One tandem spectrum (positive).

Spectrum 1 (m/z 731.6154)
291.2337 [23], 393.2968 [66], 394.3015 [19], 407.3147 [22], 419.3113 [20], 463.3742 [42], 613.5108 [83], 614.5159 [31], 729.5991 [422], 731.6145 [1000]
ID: Tentative composition C44H84NaO6+. A better scan would help confirm this. Eluted at 10.2 min.

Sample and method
Mass spectrometer: maXis
Method: LC-MS/MS, maXis Q-ToF, positive mode
Material: synthetic acyl ester mixture with fatty acid C6:0
Run type: standard
Title: Synthetic mixtures of acyl esters
Tags: acyl esters, lipid
